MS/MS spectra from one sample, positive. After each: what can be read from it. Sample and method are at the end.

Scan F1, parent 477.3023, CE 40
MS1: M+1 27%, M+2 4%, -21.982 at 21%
strong (>30%): 477.3028 [C22H46NaO9+ precursor]
weak (<5%): 89.0600 [C4H9O2+] 53.0365 53.0301
ID: Ion C22H46NaO9+, likely [M+Na]+ of C22H46O9; structure open. Class: Organooxygen compounds. This ion alone may not settle the call. Eluted at 355 s.

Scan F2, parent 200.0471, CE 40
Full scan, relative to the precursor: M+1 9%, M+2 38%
strong (>30%): 154.0416 [C8H9ClN+ loss of CH2O2]
medium (5-30%): 155.0474 136.0008 119.0728 [C8H9N+•] 118.0652 [C8H8N+ loss of CH3ClO2] 117.9905 117.0397 99.9801 76.9644
weak (<5%): 137.0208 58.9539
ID: [M+H]+ of C9H10ClNO2; best candidate, uncertain: Fenclonine, NC(Cc1ccc(Cl)cc1)C(=O)O. Eluted at 355 s.
Possible structures for C9H10ClNO2 [M+H]+ (probability): Fenclonine, NC(Cc1ccc(Cl)cc1)C(=O)O: 54%; 2-Chloro-phenylalanine, NC(Cc1ccccc1Cl)C(=O)O: 7%; 3-chloro-phenylalanine, NC(Cc1cccc(Cl)c1)C(=O)O: 5%; other: 34%

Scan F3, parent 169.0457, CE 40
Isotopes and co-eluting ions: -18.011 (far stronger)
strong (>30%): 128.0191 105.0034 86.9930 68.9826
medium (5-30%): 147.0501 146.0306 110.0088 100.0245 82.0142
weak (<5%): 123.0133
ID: Likely magnesium adduct ion: MgC5H9N2O3+. Eluted at 355 s.

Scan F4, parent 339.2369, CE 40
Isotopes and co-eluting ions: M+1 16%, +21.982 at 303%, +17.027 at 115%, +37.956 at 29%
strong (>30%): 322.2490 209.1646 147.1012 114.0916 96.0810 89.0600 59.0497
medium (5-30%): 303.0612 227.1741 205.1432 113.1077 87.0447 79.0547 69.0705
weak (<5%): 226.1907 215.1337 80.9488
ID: Ion formula C16H35O7+; adduct and structure open. This scan alone may not settle the call. Some main peaks are unassigned, so the spectrum may be mixed. Eluted at 355 s.

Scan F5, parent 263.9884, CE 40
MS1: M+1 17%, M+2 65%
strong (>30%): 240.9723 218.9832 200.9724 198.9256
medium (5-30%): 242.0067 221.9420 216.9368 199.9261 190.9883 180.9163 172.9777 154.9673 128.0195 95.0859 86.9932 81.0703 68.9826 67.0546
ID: Likely inorganic or metal-containing ion. Eluted at 355 s.

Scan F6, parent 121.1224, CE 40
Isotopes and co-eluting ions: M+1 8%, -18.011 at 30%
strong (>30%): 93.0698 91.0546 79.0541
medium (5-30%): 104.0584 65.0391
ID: Unassigned. Eluted at 355 s.

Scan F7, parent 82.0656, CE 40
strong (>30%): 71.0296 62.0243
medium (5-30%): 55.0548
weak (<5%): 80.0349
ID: Low-mass fragments fit 55.0548 C4H7+. The spectrum may be mixed. Eluted at 355 s.

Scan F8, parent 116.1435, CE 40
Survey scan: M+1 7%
strong (>30%): 116.1435 [C7H18N+ precursor] 74.0968 [C4H12N+ loss of C3H6]
medium (5-30%): 70.0656
weak (<5%): 75.1001
ID: Ion C7H18N+, likely [M+H]+ of C7H17N; structure open. Class: Organonitrogen compounds. Eluted at 355 s.

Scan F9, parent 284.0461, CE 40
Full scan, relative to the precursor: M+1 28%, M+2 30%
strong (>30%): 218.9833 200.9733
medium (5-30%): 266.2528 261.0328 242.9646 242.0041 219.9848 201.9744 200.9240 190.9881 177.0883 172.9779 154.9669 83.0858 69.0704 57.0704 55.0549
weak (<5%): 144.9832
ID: Likely inorganic or metal-containing ion. Eluted at 355 s.

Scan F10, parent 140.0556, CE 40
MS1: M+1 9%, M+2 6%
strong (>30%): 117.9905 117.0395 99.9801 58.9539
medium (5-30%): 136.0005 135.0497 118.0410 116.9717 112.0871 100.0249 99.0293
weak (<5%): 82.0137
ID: Likely magnesium adduct ion: MgC5H10NO2+. Eluted at 355 s.

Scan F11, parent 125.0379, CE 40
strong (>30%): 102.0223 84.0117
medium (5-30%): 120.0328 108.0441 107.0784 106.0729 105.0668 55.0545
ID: Likely calcium adduct ion: CaC4H9N2+. Eluted at 355 s.

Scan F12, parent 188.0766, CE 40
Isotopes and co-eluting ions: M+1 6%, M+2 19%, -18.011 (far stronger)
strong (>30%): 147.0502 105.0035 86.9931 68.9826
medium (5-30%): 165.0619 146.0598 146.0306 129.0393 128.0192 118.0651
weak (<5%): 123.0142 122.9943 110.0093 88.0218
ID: Not annotated. Eluted at 355 s.

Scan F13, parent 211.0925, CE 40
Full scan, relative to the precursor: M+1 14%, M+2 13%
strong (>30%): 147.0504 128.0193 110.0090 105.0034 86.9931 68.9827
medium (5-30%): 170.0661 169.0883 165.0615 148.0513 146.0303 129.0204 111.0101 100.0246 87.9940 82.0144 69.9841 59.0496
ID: Low-mass fragments fit 59.0496 C3H7O+. Eluted at 355 s.

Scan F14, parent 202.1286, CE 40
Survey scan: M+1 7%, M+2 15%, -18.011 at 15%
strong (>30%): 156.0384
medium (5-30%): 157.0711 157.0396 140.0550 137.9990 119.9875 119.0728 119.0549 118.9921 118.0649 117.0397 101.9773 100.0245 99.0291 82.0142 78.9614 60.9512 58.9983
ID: Mass differences fit C2H7N to 157.0711. Eluted at 355 s.

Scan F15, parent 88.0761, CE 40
strong (>30%): 88.0761 [C4H10NO+ precursor]
medium (5-30%): 72.9983 72.0449 [C3H6NO+ loss of CH4] 70.0658 [C4H8N+ loss of H2O] 55.0549
weak (<5%): 60.0450 [C2H6NO+ loss of C2H4] 56.0502 [C3H6N+ loss of CH4O] 53.0029
ID: Ion C4H10NO+, likely [M+H]+ of C4H9NO; structure open. The spectrum may be mixed. Eluted at 355 s.
Possible structures for C4H9NO [M+H]+ (probability): Dimethylacetamide, CC(=O)N(C)C: 34%; Butyramide, CCCC(N)=O: 14%; Isobutyramide, CC(C)C(N)=O: 11%; 3-aminobut-3-en-1-ol, C=C(N)CCO: 4%; 3-iminobutan-1-ol, CC(=N)CCO: 4%; other: 33%

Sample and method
Organism: Homo sapiens
MS platform: Thermo Q Exactive HF-X Orbitrap
Study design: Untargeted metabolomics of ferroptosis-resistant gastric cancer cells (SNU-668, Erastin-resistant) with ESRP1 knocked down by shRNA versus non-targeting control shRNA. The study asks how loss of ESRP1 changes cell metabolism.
Genotype: non-targeting control shRNA
Material: gastric cancer cells
Strain: SNU-668 Erastin-resistant
Method: positive ion mode
This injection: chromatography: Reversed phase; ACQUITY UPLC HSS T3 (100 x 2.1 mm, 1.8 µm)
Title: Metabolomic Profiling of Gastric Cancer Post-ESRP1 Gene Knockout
